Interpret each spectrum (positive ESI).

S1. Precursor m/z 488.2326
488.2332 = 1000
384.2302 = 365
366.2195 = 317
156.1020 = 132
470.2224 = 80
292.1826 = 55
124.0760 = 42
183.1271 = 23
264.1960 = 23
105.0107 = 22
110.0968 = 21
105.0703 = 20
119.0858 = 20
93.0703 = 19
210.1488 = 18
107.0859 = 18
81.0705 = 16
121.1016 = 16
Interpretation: Mass differences fit H2O to 470.2224. Formula candidates: C23H40NO6P2+ 0.81. The first would be C23H39NO6P2 as [M+H]+. Assuming C23H40NO6P2+: fragments: 470.2224 C23H38NO5P2+, 366.2195 C20H33NO3P+, 264.1960 C16H26NO2+, 210.1488 C12H20NO2+, 156.1020 C8H14NO2+, 124.0760 C7H10NO+, 121.1016 C9H13+, 119.0858 C9H11+, 110.0968 C7H12N+, 107.0859 C8H11+, 105.0703 C8H9+, 93.0703 C7H9+, 81.0705 C6H9+. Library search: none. Elutes at 9.4 min.

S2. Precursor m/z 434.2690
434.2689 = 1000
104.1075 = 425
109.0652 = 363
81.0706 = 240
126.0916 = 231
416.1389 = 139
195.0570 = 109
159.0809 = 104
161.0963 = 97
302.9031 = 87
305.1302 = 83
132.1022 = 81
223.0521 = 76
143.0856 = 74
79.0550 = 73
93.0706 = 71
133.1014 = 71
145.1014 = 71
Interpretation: Low-mass fragments fit 145.1014 C11H13+, 143.0856 C11H11+, 133.1014 C10H13+, 132.1022 C6H14NO2+, 126.0916 C7H12NO+, 109.0652 C7H9O+, 104.1075 C5H14NO+, 93.0706 C7H9+, 81.0706 C6H9+, 79.0550 C6H7+. Often a marker: 104.1075 (choline); isomers are possible. No formula scored well. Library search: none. Elutes at 9.2 min.

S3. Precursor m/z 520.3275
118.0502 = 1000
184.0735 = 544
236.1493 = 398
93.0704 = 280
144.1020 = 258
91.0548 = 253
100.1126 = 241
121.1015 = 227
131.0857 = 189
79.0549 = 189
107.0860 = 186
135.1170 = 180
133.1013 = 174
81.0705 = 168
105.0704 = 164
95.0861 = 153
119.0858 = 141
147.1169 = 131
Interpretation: Formula candidates: C29H46NO7+ 0.83. Assuming C29H46NO7+: assigned ions: 236.1493 C10H22NO5+, 147.1169 C11H15+, 144.1020 C7H14NO2+, 135.1170 C10H15+, 133.1013 C10H13+, 131.0857 C10H11+, 121.1015 C9H13+, 119.0858 C9H11+, 118.0502 C4H8NO3+, 107.0860 C8H11+, 105.0704 C8H9+, 100.1126 C6H14N+, 95.0861 C7H11+, 93.0704 C7H9+, 91.0548 C7H7+, 81.0705 C6H9+, 79.0549 C6H7+. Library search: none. Elutes at 9.9 min.

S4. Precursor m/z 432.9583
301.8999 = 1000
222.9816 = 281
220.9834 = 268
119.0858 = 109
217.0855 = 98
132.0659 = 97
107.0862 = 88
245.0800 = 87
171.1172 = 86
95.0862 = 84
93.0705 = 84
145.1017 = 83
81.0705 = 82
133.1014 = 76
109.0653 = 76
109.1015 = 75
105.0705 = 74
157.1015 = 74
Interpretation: Low-mass fragments fit 171.1172 C13H15+, 157.1015 C12H13+, 145.1017 C11H13+, 133.1014 C10H13+, 132.0659 C5H10NO3+, 119.0858 C9H11+, 109.1015 C8H13+, 109.0653 C7H9O+, 107.0862 C8H11+, 105.0705 C8H9+, 95.0862 C7H11+, 93.0705 C7H9+, 81.0705 C6H9+. No formula scored well. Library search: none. Elutes at 9.2 min.

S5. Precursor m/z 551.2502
325.2351 = 1000 = C17H34NaO4+
93.0704 = 217 = C7H9+
91.0548 = 195 = C7H7+
89.0426 = 186 = C4H9S+
117.0702 = 175 = C9H9+
131.0857 = 167 = C10H11+
105.0703 = 166 = C8H9+
79.0549 = 155 = C6H7+
119.0858 = 153 = C9H11+
81.0705 = 151 = C6H9+
145.1013 = 133 = C11H13+
551.2460 = 113 = precursor
107.0860 = 111 = C8H11+
129.0702 = 109 = C10H9+
143.0857 = 109 = C11H11+
157.1013 = 107 = C12H13+
133.1012 = 103 = C10H13+
95.0860 = 100 = C7H11+
Interpretation: A weak lead: SQMG 14:0, C23H44O11S, [M+Na]+. Estimated probability 0.66. Elutes at 9.7 min.

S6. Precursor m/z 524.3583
524.3615 = 1000 = precursor
506.3842 = 187
104.1075 = 157 = C5H14NO+
192.1232 = 109 = C8H18NO4+
210.1490 = 62 = C12H20NO2+
91.0549 = 55 = C7H7+
93.0705 = 53 = C7H9+
105.0704 = 52 = C8H9+
119.0859 = 47 = C9H11+
81.0706 = 47 = C6H9+
79.0549 = 44 = C6H7+
95.0861 = 41 = C7H11+
133.1014 = 37 = C10H13+
107.0861 = 36 = C8H11+
121.1014 = 31 = C9H13+
488.3732 = 26
109.1015 = 25 = C8H13+
248.1498 = 24 = C11H22NO5+
Interpretation: The ion is C29H50NO7+. Estimated probability 0.91. Elutes at 9.9 min.

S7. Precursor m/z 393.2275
107.0860 = 1000 = C8H11+
95.0861 = 979 = C7H11+
121.1016 = 696 = C9H13+
105.0703 = 680 = C8H9+
93.0704 = 646 = C7H9+
287.1644 = 639 = C18H23O3+
119.0859 = 613 = C9H11+
81.0706 = 580 = C6H9+
149.0963 = 542 = C10H13O+
133.1013 = 529 = C10H13+
157.1013 = 453 = C12H13+
171.1167 = 452 = C13H15+
145.1013 = 451 = C11H13+
131.0854 = 449 = C10H11+
269.1546 = 446
159.1166 = 439 = C12H15+
135.0806 = 435 = C9H11O+
161.0961 = 419 = C11H13O+
Interpretation: Tentative composition C22H33O6+. Estimated probability 0.82. Elutes at 9.7 min.

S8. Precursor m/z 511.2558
104.1074 = 1000
95.0861 = 936 = C7H11+
81.0705 = 768 = C6H9+
511.2586 = 685 = precursor
119.0858 = 669 = C9H11+
133.1012 = 574 = C10H13+
131.0859 = 568 = C10H11+
93.0705 = 539 = C7H9+
121.1017 = 535 = C9H13+
109.1017 = 525 = C8H13+
145.1015 = 524 = C11H13+
105.0704 = 519 = C8H9+
91.0549 = 513 = C7H7+
107.0859 = 487 = C8H11+
111.0444 = 461 = C6H7O2+
211.2060 = 461 = C14H27O+
109.0289 = 425 = C6H5O2+
109.0651 = 413 = C7H9O+
Interpretation: Tentative composition C23H43O10S+. This scan alone may not settle the call. Estimated probability 0.64. Elutes at 9.7 min.

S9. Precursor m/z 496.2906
461.2588 = 1000
95.0861 = 906 = C7H11+
93.0704 = 866 = C7H9+
81.0705 = 858 = C6H9+
119.0859 = 839 = C9H11+
107.0859 = 785 = C8H11+
109.0651 = 717 = C7H9O+
133.1015 = 715 = C10H13+
105.0704 = 699 = C8H9+
135.0807 = 696 = C9H11O+
429.1841 = 691
123.0806 = 676 = C8H11O+
121.0650 = 657 = C8H9O+
191.1065 = 648 = C12H15O2+
109.1015 = 637 = C8H13+
131.0859 = 608 = C10H11+
145.1011 = 606 = C11H13+
91.0547 = 601 = C7H7+
Interpretation: Ion C26H42NO8+, likely [M+NH4]+ of C26H38O8; structure open. Estimated probability 0.97. Elutes at 9.5 min.

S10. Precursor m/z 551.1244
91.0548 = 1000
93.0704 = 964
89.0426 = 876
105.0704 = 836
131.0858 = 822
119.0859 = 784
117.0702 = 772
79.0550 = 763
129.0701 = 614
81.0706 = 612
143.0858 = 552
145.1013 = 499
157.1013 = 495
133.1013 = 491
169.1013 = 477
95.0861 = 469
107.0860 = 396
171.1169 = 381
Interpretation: Low-mass fragments fit 171.1169 C13H15+, 169.1013 C13H13+, 157.1013 C12H13+, 145.1013 C11H13+, 143.0858 C11H11+, 133.1013 C10H13+, 131.0858 C10H11+, 129.0701 C10H9+, 119.0859 C9H11+, 117.0702 C9H9+, 107.0860 C8H11+, 105.0704 C8H9+, 95.0861 C7H11+, 93.0704 C7H9+, 91.0548 C7H7+, 81.0706 C6H9+, 79.0550 C6H7+. Often a marker: 91.0548 (benzyl or tropylium); isomers are possible. No formula scored well. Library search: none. Elutes at 9.8 min.

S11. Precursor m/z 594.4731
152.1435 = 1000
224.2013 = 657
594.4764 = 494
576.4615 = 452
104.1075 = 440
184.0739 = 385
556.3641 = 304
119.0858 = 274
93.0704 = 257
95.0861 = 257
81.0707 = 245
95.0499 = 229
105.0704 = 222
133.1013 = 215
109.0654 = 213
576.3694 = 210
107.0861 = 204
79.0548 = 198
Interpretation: Low-mass fragments fit 152.1435 C10H18N+, 133.1013 C10H13+, 119.0858 C9H11+, 109.0654 C7H9O+, 107.0861 C8H11+, 105.0704 C8H9+, 104.1075 C5H14NO+, 95.0861 C7H11+, 95.0499 C6H7O+, 93.0704 C7H9+, 81.0707 C6H9+, 79.0548 C6H7+. Often a marker: 104.1075 (choline); isomers are possible. No formula scored well. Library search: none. Elutes at 9.7 min.

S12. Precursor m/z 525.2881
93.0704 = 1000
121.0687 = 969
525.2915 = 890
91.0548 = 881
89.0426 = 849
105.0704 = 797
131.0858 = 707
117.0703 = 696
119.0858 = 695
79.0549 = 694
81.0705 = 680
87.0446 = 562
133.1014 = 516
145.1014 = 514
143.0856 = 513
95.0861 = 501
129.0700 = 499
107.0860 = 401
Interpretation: Formula candidates: C28H45O7S+ 0.83. The first would be C28H44O7S as [M+H]+. Assuming C28H45O7S+: assigned ions: 145.1014 C11H13+, 143.0856 C11H11+, 133.1014 C10H13+, 131.0858 C10H11+, 129.0700 C10H9+, 121.0687 C5H13OS+, 119.0858 C9H11+, 117.0703 C9H9+, 107.0860 C8H11+, 105.0704 C8H9+, 95.0861 C7H11+, 93.0704 C7H9+, 91.0548 C7H7+, 89.0426 C4H9S+, 87.0446 C4H7O2+, 81.0705 C6H9+, 79.0549 C6H7+. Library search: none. Elutes at 9.6 min.

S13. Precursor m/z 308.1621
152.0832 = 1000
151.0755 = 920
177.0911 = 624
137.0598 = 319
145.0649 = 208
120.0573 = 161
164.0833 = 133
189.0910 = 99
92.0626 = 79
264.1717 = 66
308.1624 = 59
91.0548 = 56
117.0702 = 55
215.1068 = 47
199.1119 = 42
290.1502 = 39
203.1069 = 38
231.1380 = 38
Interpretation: Low-mass fragments fit 117.0702 C9H9+, 91.0548 C7H7+. Formula candidates: C13H27NO5P+ 0.16. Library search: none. Elutes at 9.3 min.

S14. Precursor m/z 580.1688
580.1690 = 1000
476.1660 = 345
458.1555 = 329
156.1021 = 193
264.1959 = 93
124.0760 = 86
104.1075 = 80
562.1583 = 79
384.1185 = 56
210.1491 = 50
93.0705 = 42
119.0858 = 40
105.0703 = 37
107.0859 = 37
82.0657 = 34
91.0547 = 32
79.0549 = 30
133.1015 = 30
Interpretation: Low-mass fragments fit 156.1021 C8H14NO2+, 133.1015 C10H13+, 124.0760 C7H10NO+, 119.0858 C9H11+, 107.0859 C8H11+, 105.0703 C8H9+, 104.1075 C5H14NO+, 93.0705 C7H9+, 91.0547 C7H7+, 82.0657 C5H8N+, 79.0549 C6H7+. Often a marker: 104.1075 (choline); isomers are possible. No formula scored well. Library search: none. Elutes at 9.6 min.

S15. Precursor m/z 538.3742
104.1075 = 1000 = C5H14NO+
538.3741 = 680 = precursor
132.1021 = 218 = C6H14NO2+
178.1076 = 64 = C7H16NO4+
86.0971 = 40 = C5H12N+
95.0861 = 25
81.0705 = 22
139.0155 = 20
93.0706 = 20
Interpretation: Likely LDGCC 20:4, CCC=CCC=CCC=CCC=CCCCCCCC(=O)OCC(O)COC(OCC[N+](C)(C)C)C(=O)[O-] or a close isomer (C30H51NO7, [M+H]+). Estimated probability 0.83. Elutes at 9.9 min.
Possible structures for C30H51NO7 [M+H]+ (probability): LDGCC 20:4, CCC=CCC=CCC=CCC=CCCCCCCC(=O)OCC(O)COC(OCC[N+](C)(C)C)C(=O)[O-] (36%); something else (64%)

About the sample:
Source given for the study: environmental samples
Mass spectrometer: Q Exactive
Preparation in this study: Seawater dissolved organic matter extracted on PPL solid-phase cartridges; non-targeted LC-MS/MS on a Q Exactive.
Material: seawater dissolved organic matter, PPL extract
Extract: PPL solid-phase extraction
Setting: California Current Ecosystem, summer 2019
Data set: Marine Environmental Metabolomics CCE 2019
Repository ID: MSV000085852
